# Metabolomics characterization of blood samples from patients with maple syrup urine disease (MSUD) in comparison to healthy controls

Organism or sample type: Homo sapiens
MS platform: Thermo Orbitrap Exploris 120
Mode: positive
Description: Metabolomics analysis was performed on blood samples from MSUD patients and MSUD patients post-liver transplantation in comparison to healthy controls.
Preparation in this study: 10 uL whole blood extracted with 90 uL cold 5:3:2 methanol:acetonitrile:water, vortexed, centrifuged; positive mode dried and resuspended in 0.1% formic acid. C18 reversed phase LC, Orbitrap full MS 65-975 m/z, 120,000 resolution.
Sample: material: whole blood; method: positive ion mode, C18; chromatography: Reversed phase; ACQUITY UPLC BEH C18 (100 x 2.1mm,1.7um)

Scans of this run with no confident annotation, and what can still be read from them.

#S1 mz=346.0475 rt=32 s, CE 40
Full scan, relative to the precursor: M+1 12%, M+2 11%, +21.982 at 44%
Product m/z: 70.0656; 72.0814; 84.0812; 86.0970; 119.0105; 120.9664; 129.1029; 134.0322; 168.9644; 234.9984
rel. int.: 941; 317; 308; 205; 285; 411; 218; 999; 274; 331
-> Low-mass fragments fit 129.1029 C6H13N2O+, 86.0970 C5H12N+, 84.0812 C5H10N+, 72.0814 C4H10N+, 70.0656 C4H8N+. Possible markers: 86.0970 (leucine or isoleucine immonium), 84.0812 (lysine or pipecolate immonium), 70.0656 (proline immonium). Formula: undetermined. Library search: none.

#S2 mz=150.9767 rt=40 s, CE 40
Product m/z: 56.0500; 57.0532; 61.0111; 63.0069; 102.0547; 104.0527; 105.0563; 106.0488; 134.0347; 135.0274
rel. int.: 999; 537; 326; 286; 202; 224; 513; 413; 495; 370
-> Formula: undetermined. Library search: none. The spectrum may be mixed.

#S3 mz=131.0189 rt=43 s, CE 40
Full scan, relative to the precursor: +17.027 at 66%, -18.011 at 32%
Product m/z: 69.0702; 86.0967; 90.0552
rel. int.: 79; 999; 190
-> Formula: undetermined. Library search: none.

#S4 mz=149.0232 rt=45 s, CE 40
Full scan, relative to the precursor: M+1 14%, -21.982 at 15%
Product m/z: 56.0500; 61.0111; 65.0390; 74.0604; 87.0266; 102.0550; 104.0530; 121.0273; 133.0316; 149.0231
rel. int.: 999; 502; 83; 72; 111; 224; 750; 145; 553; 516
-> Best ion formula, uncertain: C8H5O3+. May be an in-source fragment. Some main peaks are unassigned, so the spectrum may be mixed.

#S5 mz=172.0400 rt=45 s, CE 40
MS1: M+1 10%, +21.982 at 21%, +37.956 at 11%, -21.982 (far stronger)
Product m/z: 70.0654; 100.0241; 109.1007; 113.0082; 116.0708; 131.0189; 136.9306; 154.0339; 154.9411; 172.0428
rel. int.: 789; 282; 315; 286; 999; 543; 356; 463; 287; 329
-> Composition C5H11NNaO2S+; not identified further. This ion alone may not settle the call.

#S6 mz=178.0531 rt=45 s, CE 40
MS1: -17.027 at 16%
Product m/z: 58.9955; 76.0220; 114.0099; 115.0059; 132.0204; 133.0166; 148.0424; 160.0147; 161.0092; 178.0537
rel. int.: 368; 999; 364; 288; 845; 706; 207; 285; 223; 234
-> Best ion formula, uncertain: C6H12NO3S+.

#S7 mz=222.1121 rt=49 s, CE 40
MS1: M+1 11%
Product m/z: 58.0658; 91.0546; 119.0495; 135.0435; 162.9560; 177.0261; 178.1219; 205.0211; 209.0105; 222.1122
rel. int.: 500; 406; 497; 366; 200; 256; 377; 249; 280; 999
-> Best ion formula, uncertain: C12H16NO3+. The call may need more than this one scan. Estimated probability 0.84.
Possible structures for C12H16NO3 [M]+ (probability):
  0.14 C[N+](C)(C)CC(=O)c1ccc(C(=O)O)cc1 (in silico)
  0.86 other
Peaks:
  m/z 58.0658 C3H8N+
  m/z 91.0546 C7H7+
  m/z 119.0495 C8H7O+
  m/z 135.0435 C8H7O2+ (C4H9NO lost)
  m/z 178.1219 C11H16NO+ (CO2 lost)
  m/z 222.1122 C12H16NO3+ (precursor)

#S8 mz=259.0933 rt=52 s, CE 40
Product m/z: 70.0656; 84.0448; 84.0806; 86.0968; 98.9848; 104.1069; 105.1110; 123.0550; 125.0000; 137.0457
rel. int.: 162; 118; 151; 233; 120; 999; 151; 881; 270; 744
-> Low-mass fragments fit 137.0457 C5H5N4O+, 123.0550 C6H7N2O+, 86.0968 C5H12N+, 84.0806 C5H10N+, 84.0448 C4H6NO+, 70.0656 C4H8N+. Possible markers: 84.0806 (lysine or pipecolate immonium), 70.0656 (proline immonium). Tentative formulas, best first: C11H19N2OS2+, score 0.19. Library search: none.

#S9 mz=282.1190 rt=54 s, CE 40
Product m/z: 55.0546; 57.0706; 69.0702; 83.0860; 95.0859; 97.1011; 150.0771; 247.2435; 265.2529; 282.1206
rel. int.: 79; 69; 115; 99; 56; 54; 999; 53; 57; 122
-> Best ion formula, uncertain: C11H16N5O4+. Estimated probability 0.66. The spectrum may be mixed.
Peaks:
  m/z 55.0546 C4H7+
  m/z 57.0706 C4H9+
  m/z 69.0702 C5H9+
  m/z 83.0860 C6H11+
  m/z 95.0859 C7H11+
  m/z 97.1011 C7H13+
  m/z 150.0771 C6H8N5+
  m/z 282.1206 C11H16N5O4+ (precursor)

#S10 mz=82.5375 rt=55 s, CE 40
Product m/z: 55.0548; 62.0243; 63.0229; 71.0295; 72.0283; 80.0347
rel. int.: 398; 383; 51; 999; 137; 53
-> Formula: undetermined. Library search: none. The spectrum may be mixed.

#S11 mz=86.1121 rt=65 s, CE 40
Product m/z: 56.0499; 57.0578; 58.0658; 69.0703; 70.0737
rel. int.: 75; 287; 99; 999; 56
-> Formula: undetermined. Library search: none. The spectrum may be mixed.

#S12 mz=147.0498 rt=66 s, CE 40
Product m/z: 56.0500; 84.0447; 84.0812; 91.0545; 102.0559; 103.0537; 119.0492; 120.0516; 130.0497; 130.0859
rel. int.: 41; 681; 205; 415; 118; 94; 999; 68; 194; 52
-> Formula: undetermined. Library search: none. The spectrum may be mixed.

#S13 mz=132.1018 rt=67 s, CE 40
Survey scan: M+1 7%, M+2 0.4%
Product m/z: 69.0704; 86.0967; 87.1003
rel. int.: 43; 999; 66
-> [M+H]+ of C6H13NO2; a weak lead is Leucine, CC(C)CC(N)C(=O)O or something close to it. Likely class: Carboxylic acids and derivatives. Estimated probability 0.63.
Possible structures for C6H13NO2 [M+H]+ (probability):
  0.63 Leucine, CC(C)CC(N)C(=O)O
  0.05 Isoleucine, CCC(C)C(N)C(=O)O
  0.32 other
Peaks:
  m/z 69.0704 C5H9+ (CH5NO2 lost)
  m/z 86.0967 C5H12N+ (CH2O2 lost)

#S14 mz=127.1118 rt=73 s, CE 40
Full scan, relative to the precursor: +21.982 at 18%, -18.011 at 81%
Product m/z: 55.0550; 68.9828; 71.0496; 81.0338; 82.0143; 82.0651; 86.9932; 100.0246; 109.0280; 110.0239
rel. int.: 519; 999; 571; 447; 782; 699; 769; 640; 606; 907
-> Best ion formula, uncertain: C8H15O+. The call may need more than this one scan.

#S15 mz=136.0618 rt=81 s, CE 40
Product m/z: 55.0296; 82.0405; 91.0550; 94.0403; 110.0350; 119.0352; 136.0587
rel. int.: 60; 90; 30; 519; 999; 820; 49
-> Composition C5H6N5+; not identified further. Estimated probability 1.00. The spectrum may be mixed.
Peaks:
  m/z 55.0296 C2H3N2+ (C3H3N3 lost)
  m/z 82.0405 C3H4N3+ (C2H2N2 lost)
  m/z 94.0403 C4H4N3+ (CH2N2 lost)
  m/z 119.0352 C5H3N4+ (NH3 lost)

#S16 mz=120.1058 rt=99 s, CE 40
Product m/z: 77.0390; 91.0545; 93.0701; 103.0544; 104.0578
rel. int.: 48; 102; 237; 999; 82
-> Formula: undetermined. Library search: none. The spectrum may be mixed.

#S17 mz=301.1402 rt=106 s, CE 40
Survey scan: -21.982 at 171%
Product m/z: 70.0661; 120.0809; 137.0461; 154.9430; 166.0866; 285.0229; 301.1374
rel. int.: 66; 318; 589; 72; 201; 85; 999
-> Low-mass fragments fit 166.0866 C9H12NO2+, 137.0461 C5H5N4O+, 120.0809 C8H10N+. Possible markers: 120.0809 (phenylalanine immonium). Formula: undetermined. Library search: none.

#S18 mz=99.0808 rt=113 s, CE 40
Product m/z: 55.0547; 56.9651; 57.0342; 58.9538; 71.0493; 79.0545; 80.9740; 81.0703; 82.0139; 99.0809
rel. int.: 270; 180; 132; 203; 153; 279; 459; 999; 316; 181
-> C6H11O+; most likely C6H10O as [M+H]+. No structure assigned. Estimated probability 0.72. The spectrum may be mixed.
Possible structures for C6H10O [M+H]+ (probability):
  0.12 Mesityl oxide, CC(=O)C=C(C)C
  0.05 Cyclohexanone, O=C1CCCCC1
  0.83 other
Peaks:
  m/z 55.0547 C4H7+ (C2H4O lost)
  m/z 57.0342 C3H5O+ (C3H6 lost)
  m/z 71.0493 C4H7O+ (C2H4 lost)
  m/z 81.0703 C6H9+ (H2O lost)
  m/z 99.0809 C6H11O+ (precursor)

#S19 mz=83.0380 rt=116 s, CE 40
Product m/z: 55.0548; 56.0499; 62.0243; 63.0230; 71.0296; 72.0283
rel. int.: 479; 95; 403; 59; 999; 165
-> Formula: undetermined. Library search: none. The spectrum may be mixed.

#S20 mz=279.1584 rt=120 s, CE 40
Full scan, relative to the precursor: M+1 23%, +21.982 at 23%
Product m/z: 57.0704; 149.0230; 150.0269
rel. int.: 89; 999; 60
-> [M+H]+ of C16H22O4; a weak lead is Dibutyl phthalate, CCCCOC(=O)c1ccccc1C(=O)OCCCC or something close to it. Likely class: Benzene and substituted derivatives. Estimated probability 0.67.
Possible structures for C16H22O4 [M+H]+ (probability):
  0.67 Dibutyl phthalate, CCCCOC(=O)c1ccccc1C(=O)OCCCC
  0.08 Diisobutyl phthalate, CC(C)COC(=O)c1ccccc1C(=O)OCC(C)C
  0.25 other
Peaks:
  m/z 57.0704 C4H9+
  m/z 149.0230 C8H5O3+

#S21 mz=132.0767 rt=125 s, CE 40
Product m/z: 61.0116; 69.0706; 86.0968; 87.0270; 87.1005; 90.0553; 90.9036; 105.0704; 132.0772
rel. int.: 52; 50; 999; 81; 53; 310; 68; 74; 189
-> Composition C4H10N3O2+; not identified further. Some main peaks are unassigned, so the spectrum may be mixed. The spectrum may be mixed.

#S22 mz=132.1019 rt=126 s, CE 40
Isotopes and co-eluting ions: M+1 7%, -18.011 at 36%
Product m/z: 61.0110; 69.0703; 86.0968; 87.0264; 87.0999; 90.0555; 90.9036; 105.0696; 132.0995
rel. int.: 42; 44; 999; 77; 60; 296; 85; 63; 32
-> [M+H]+ of C6H13NO2; a weak lead is Leucine, CC(C)CC(N)C(=O)O or something close to it. A better scan would help confirm this. Estimated probability 0.60.
Possible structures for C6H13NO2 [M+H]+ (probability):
  0.60 Leucine, CC(C)CC(N)C(=O)O
  0.04 Isoleucine, CCC(C)C(N)C(=O)O
  0.36 other
Peaks:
  m/z 69.0703 C5H9+ (CH5NO2 lost)
  m/z 86.0968 C5H12N+ (CH2O2 lost)
  m/z 90.0555 C3H8NO2+ (C3H6 lost)

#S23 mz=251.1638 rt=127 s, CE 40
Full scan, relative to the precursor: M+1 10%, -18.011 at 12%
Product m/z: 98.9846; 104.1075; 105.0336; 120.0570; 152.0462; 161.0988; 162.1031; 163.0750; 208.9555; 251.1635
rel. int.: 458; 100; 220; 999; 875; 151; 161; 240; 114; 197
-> Low-mass fragments fit 162.1031 C9H12N3+, 104.1075 C5H14NO+. Formula: undetermined. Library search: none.

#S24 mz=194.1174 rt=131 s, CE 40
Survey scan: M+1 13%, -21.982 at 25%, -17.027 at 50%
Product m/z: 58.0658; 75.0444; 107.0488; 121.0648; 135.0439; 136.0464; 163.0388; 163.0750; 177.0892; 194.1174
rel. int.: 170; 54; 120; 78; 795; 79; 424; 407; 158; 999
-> C11H16NO2+; most likely C11H15NO2 as [M+H]+. No structure assigned. Estimated probability 0.79.
Possible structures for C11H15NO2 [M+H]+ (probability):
  0.12 3,4-Methylenedioxy-N-methylamphetamine (MDMA), CNC(C)Cc1ccc2c(c1)OCO2
  0.05 n-methylsalsolinol, CC1c2cc(O)c(O)cc2CCN1C
  0.04 4-[2-(methylamino)propyl]benzoic acid, CNC(C)Cc1ccc(C(=O)O)cc1
  0.79 other
Peaks:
  m/z 58.0658 C3H8N+
  m/z 75.0444 C3H7O2+
  m/z 107.0488 C7H7O+ (C4H9NO lost)
  m/z 121.0648 C8H9O+ (C3H7NO lost)
  m/z 135.0439 C8H7O2+ (C3H9N lost)
  m/z 163.0750 C10H11O2+ (CH5N lost)
  m/z 194.1174 C11H16NO2+ (precursor)

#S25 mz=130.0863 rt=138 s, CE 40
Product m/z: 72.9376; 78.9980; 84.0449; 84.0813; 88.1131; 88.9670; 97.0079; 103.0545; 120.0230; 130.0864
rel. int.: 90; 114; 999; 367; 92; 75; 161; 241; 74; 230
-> C6H12NO2+; most likely C6H11NO2 as [M+H]+. No structure assigned. A better scan would help confirm this. Estimated probability 0.91. The spectrum may be mixed.
Possible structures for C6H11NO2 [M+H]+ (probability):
  0.06 Pipecolic acid, O=C(O)C1CCCCN1
  0.05 2-imino-3-methylpentanoic acid, CCC(C)C(=N)C(=O)O
  0.04 2-iminohexanoic acid, CCCCC(=N)C(=O)O
  0.85 other
Peaks:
  m/z 84.0449 C4H6NO+ (C2H6O lost)
  m/z 84.0813 C5H10N+ (CH2O2 lost)
  m/z 130.0864 C6H12NO2+ (precursor)

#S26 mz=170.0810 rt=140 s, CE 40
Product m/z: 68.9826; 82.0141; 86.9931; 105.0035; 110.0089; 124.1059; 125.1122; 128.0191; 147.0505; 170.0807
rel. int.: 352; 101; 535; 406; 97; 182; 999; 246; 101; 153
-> Formula: undetermined. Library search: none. The spectrum may be mixed.

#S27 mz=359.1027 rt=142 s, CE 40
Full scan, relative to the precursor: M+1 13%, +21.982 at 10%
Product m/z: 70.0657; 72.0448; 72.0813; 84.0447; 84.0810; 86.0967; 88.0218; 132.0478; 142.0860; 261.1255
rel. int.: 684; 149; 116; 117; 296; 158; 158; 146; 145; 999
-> Composition C11H24N2O7PS+; not identified further. Likely class: Organic phosphoric acids and derivatives. Estimated probability 1.00.
Peaks:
  m/z 70.0657 C4H8N+
  m/z 72.0448 C3H6NO+
  m/z 72.0813 C4H10N+
  m/z 84.0447 C4H6NO+
  m/z 84.0810 C5H10N+
  m/z 86.0967 C5H12N+
  m/z 88.0218 C3H6NS+
  m/z 132.0478 C5H10NOS+
  m/z 142.0860 C7H12NO2+

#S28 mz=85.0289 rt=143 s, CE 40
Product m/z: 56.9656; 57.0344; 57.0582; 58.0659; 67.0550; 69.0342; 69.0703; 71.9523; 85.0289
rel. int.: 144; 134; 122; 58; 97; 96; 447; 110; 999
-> Formula: undetermined. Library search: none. The spectrum may be mixed.

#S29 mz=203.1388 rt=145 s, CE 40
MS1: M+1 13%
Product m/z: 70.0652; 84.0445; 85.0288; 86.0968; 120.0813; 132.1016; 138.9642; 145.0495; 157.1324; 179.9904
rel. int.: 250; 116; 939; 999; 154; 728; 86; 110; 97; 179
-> [M+H]+ of C9H18N2O3; a weak lead is Ala-Leu, CC(C)CC(NC(=O)C(C)N)C(=O)O or something close to it. Likely class: Carboxylic acids and derivatives. Estimated probability 0.61.
Possible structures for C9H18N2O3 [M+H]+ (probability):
  0.61 Ala-Leu, CC(C)CC(NC(=O)C(C)N)C(=O)O
  0.05 Ala-Ile, CCC(C)C(NC(=O)C(C)N)C(=O)O
  0.34 other
Peaks:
  m/z 70.0652 C4H8N+
  m/z 84.0445 C4H6NO+
  m/z 85.0288 C4H5O2+
  m/z 86.0968 C5H12N+
  m/z 120.0813 C8H10N+ (CH9NO3 lost)
  m/z 132.1016 C6H14NO2+ (C3H5NO lost)

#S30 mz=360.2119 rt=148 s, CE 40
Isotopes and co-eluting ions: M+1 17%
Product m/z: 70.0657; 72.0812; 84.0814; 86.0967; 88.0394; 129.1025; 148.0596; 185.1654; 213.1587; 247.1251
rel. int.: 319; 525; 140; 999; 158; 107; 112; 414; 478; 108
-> [M+H]+ of C16H29N3O6; a weak lead is Leu-Val-Glu, CC(C)CC(N)C(=O)NC(C(=O)NC(CCC(=O)O)C(=O)O)C(C)C or something close to it. Estimated probability 0.51.
Possible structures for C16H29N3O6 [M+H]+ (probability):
  0.06 Val-Ile-Glu, CCC(C)C(NC(=O)C(N)C(C)C)C(=O)NC(CCC(=O)O)C(=O)O
  0.04 Leu-Val-Glu, CC(C)CC(N)C(=O)NC(C(=O)NC(CCC(=O)O)C(=O)O)C(C)C
  0.04 Ile-Val-Glu, CCC(C)C(N)C(=O)NC(C(=O)NC(CCC(=O)O)C(=O)O)C(C)C
  0.86 other
Peaks:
  m/z 70.0657 C4H8N+
  m/z 72.0812 C4H10N+
  m/z 84.0814 C5H10N+
  m/z 86.0967 C5H12N+
  m/z 88.0394 C3H6NO2+
  m/z 129.1025 C6H13N2O+
  m/z 185.1654 C10H21N2O+

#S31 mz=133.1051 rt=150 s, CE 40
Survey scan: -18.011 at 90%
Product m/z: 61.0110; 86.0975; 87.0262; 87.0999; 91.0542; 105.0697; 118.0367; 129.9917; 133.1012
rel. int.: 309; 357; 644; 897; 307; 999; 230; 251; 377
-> Best ion formula, uncertain: C6H14NO2+. The selected precursor is its M+1 isotope peak.

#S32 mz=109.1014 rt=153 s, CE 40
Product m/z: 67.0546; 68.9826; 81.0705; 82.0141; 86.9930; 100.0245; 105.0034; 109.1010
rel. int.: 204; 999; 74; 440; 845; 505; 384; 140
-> Composition C8H13+; not identified further. May be an in-source fragment. Some main peaks are unassigned, so the spectrum may be mixed.

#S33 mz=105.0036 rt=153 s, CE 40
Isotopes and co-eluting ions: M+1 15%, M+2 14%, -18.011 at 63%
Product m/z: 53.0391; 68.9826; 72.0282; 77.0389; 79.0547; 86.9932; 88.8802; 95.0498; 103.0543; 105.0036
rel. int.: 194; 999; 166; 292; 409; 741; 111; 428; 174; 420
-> Losses from the precursor: H2O to 86.9932, 2 H2O to 68.9826. Formula: undetermined. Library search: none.

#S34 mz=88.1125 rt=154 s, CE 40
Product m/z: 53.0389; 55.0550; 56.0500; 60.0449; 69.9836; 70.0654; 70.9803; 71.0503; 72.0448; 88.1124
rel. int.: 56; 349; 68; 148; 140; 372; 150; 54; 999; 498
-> Formula: undetermined. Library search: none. The spectrum may be mixed.
